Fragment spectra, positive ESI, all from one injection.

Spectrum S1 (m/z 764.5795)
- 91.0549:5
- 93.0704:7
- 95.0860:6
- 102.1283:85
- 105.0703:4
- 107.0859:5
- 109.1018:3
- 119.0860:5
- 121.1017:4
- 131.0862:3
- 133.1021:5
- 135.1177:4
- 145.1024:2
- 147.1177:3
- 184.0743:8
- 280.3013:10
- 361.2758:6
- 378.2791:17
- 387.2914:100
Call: Small ions: 102.1283 C6H16N+, 95.0860 C7H11+, 93.0704 C7H9+. Retention time: 21.3 min.

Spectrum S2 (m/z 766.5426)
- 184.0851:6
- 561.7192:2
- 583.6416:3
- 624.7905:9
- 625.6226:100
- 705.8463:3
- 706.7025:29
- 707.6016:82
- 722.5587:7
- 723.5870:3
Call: Tentative composition C43H77NO8P+. Much of the strong signal is not assigned to this ion. Retention time: 20.2 min.

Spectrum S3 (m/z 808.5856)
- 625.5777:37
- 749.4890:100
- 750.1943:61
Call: Tentative composition C44H84NNaO8P+. This scan alone may not settle the call. Much of the strong signal is not assigned to this ion. Retention time: 20.8 min.

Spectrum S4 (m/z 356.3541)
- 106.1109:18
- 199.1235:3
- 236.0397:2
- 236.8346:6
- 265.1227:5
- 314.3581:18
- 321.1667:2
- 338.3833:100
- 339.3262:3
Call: Ion formula C22H46NO2+; adduct and structure open. This scan alone may not settle the call. Much of the strong signal is not assigned to this ion. Retention time: 20.1 min.

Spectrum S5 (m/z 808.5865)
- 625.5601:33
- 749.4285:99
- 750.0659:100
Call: Tentative composition C44H84NNaO8P+. Much of the strong signal is not assigned to this ion. Retention time: 20.9 min.

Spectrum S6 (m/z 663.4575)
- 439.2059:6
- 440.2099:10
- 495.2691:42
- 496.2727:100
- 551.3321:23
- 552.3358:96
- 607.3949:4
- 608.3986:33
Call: [M+H]+ of C42H63O4P, probably Tris(2,4-di-tert-butylphenyl)phosphate, CC(C)(C)c1ccc(OP(=O)(Oc2ccc(C(C)(C)C)cc2C(C)(C)C)Oc2ccc(C(C)(C)C)cc2C(C)(C)C)c(C(C)(C)C)c1. Retention time: 21.3 min.

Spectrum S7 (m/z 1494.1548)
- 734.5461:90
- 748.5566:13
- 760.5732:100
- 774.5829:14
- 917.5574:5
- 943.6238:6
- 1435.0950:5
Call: Tentative composition C80H164N2NaO16P2+. Another ion of the same compound would help confirm this. Much of the strong signal is not assigned to this ion. Retention time: 20.5 min.

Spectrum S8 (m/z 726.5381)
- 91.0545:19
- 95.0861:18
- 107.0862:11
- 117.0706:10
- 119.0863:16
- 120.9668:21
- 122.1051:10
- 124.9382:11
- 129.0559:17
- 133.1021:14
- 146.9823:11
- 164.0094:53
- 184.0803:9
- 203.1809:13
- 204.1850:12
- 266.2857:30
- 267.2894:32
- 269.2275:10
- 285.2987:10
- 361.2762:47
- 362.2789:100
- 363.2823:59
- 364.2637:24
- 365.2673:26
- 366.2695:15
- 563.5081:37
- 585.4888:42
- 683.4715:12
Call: Tentative composition C41H75NO7P+. The selected precursor is its M+2 isotope peak. Estimated probability 0.81. Retention time: 20.3 min.

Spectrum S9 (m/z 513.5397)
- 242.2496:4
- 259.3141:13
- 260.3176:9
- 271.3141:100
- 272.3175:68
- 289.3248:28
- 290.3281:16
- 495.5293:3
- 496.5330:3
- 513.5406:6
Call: Reads as inorganic or metal-containing ion. This scan alone may not settle the call. Estimated probability 0.78. Retention time: 20.0 min.

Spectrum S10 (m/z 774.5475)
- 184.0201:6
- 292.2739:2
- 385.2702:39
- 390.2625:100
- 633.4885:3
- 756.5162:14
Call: Tentative composition C45H77NO7P+. Retention time: 20.0 min.

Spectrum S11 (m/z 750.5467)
- 184.0742:100 C5H15NO4P+
- 184.0946:2
- 185.0778:24
- 186.0787:10
- 294.3170:3
- 359.2592:10 C23H35O3+
- 392.2947:3
Call: Tentative composition C43H77NO7P+. Likely class: Glycerophospholipids. Estimated probability 0.82. Retention time: 21.0 min.

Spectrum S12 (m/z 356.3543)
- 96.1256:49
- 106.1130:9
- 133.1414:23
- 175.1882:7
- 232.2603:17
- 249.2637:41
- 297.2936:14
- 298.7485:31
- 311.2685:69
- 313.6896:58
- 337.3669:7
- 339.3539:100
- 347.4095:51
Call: Tentative composition C22H46NO2+. Much of the strong signal is not assigned to this ion. Retention time: 20.3 min.

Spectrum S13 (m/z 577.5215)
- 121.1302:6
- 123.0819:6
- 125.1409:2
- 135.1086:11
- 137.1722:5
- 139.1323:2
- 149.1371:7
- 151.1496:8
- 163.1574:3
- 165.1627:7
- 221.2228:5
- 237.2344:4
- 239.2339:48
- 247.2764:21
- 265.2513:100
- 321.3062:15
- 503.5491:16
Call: Tentative composition C37H69O4+. Much of the strong signal is not assigned to this ion. Retention time: 21.0 min.

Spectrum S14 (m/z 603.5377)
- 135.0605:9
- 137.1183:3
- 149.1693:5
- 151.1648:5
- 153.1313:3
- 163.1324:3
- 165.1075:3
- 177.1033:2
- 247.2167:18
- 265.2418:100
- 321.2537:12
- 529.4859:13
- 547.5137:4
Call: Tentative composition C39H71O4+. This scan alone may not settle the call. Much of the strong signal is not assigned to this ion. Retention time: 21.3 min.

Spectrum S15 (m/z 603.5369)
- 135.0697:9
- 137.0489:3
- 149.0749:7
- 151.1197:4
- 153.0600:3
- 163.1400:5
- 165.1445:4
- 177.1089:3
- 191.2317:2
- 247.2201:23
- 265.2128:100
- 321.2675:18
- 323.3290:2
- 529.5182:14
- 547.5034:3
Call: Tentative composition C39H71O4+. This scan alone may not settle the call. Much of the strong signal is not assigned to this ion. Retention time: 21.2 min.

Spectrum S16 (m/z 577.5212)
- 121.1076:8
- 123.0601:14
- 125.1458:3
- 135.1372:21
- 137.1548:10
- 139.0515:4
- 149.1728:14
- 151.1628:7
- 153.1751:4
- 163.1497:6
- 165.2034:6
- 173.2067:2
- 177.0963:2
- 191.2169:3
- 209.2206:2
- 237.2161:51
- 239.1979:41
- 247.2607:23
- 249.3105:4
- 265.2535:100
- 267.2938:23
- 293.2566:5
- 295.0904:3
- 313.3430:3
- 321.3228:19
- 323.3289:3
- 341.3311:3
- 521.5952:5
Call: Tentative composition C37H69O4+. Much of the strong signal is not assigned to this ion. Retention time: 21.2 min.

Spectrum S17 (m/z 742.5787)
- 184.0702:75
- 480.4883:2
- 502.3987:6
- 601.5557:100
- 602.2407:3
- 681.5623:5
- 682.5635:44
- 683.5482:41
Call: Tentative composition C42H81NO7P+. This scan alone may not settle the call. Retention time: 20.3 min.

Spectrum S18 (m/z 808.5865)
- 146.9828:100 C2H5NaO4P+
- 184.0746:7
- 265.2545:5 C18H33O+
- 467.2568:7 C23H41NaO6P+
- 504.3484:2
- 603.5389:46 C39H71O4+
- 625.5210:80
- 749.5142:25 C41H75NaO8P+ (loss of C3H9N)
- 808.5877:10 C44H84NNaO8P+ (precursor)
Call: Tentative composition C44H84NNaO8P+. Likely class: Glycerophospholipids. This scan alone may not settle the call. Estimated probability 0.75. Retention time: 20.9 min.

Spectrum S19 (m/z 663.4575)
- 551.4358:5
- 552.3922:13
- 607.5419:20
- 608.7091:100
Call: Ion formula C42H64O4P+; adduct and structure open. This scan alone may not settle the call. Much of the strong signal is not assigned to this ion. Retention time: 21.3 min.

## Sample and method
Organism or sample type: Homo sapiens
Acquired on: LTQ Orbitrap Velos
Strain: HEK293T
Material: cells
Treatment: viral protein NSP6 plasmid
Time: 48 h
Dataset: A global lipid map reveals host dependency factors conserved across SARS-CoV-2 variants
